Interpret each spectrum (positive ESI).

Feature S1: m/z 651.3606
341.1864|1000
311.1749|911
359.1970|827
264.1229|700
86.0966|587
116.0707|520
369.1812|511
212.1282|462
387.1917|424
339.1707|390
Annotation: Best ion formula, uncertain: C32H51N4O10+. RT 2.9 min.
Peak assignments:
387.1917 C21H27N2O5+
369.1812 C21H25N2O4+
359.1970 C20H27N2O4+
341.1864 C20H25N2O3+
339.1707 C20H23N2O3+
311.1749 C19H23N2O2+
264.1229 C14H18NO4+
212.1282 C11H18NO3+
116.0707 C5H10NO2+
86.0966 C5H12N+

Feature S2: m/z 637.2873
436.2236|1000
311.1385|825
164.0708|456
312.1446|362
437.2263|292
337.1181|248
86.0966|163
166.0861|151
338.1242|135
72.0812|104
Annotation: Likely formula C33H40N4O9 ([M+H]+, ion C33H41N4O9+). RT 2.9 min.
Peak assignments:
436.2236 C25H30N3O4+
338.1242 C16H20NO7+
337.1181 C19H17N2O4+
311.1385 C18H19N2O3+
166.0861 C9H12NO2+
164.0708 C9H10NO2+
86.0966 C5H12N+
72.0812 C4H10N+

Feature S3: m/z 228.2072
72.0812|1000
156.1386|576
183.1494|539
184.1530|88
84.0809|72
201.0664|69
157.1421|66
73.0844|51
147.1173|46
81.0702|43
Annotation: Ion formula C12H26N3O+; adduct and structure open. This scan alone may not settle the call. RT 2.9 min.
Peak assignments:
183.1494 C10H19N2O+ (C2H7N lost)
156.1386 C9H18NO+ (C3H8N2 lost)
84.0809 C5H10N+
81.0702 C6H9+
72.0812 C4H10N+

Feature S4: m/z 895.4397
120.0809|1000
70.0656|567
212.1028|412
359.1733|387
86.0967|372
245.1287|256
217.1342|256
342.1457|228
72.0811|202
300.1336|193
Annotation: Low-mass fragments fit 120.0809 C8H10N+, 86.0967 C5H12N+, 72.0811 C4H10N+, 70.0656 C4H8N+. Possible markers: 120.0809 (phenylalanine immonium), 86.0967 (leucine or isoleucine immonium), 70.0656 (proline immonium). RT 2.9 min.

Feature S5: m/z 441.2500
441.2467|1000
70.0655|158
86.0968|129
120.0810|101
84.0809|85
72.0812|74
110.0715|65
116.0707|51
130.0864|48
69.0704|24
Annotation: Formula candidates: C24H33N4O4+ (score 0.53, explains 100%). Top candidate: [M+H]+ of C24H32N4O4. If C24H33N4O4+: peaks explained: 130.0864 C6H12NO2+, 120.0810 C8H10N+, 116.0707 C5H10NO2+, 110.0715 C5H8N3+, 86.0968 C5H12N+, 84.0809 C5H10N+, 72.0812 C4H10N+, 70.0655 C4H8N+, 69.0704 C5H9+. RT 2.9 min.

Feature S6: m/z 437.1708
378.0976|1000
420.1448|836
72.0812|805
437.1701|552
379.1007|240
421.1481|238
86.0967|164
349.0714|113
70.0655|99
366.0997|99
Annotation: Best ion formula, uncertain: C24H25N2O6+. This scan alone may not settle the call. RT 2.9 min.
Peak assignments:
437.1701 C24H25N2O6+ precursor
420.1448 C24H22NO6+ (NH3 lost)
378.0976 C21H16NO6+ (C3H9N lost)
349.0714 C20H13O6+ (C4H12N2 lost)
86.0967 C5H12N+
72.0812 C4H10N+
70.0655 C4H8N+

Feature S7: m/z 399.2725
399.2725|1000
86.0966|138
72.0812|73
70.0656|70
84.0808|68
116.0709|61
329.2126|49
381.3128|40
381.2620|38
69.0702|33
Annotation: Losses from the precursor: H2O to 381.2620. Low-mass fragments fit 116.0709 C5H10NO2+, 86.0966 C5H12N+, 84.0808 C5H10N+, 72.0812 C4H10N+, 70.0656 C4H8N+, 69.0702 C5H9+. Possible markers: 86.0966 (leucine or isoleucine immonium), 84.0808 (lysine or pipecolate immonium), 70.0656 (proline immonium). RT 2.9 min.

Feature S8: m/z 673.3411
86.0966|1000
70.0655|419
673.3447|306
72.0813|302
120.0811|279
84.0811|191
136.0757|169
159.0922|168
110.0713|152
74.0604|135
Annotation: Best ion formula, uncertain: C32H50N4NaO10+. This scan alone may not settle the call. RT 2.9 min.
Peak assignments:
673.3447 C32H50N4NaO10+ precursor
159.0922 C10H11N2+
136.0757 C8H10NO+
120.0811 C8H10N+
110.0713 C5H8N3+
86.0966 C5H12N+
84.0811 C5H10N+
74.0604 C3H8NO+
72.0813 C4H10N+
70.0655 C4H8N+

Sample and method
Organism: Mus musculus
Acquired on: Q Exactive
Preparation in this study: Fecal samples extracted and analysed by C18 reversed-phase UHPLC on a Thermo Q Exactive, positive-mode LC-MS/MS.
Material: feces
Medium: regular chow diet
Latitude and longitude as deposited: 42.06 N, 87.67 W
Treatment: sleep disruption
Time: day 2 of sleep disruption
Strain: C57BL/6N
Method: C18 RP UHPLC, Q Exactive, positive mode
Study: ONR MouseStudy
Repository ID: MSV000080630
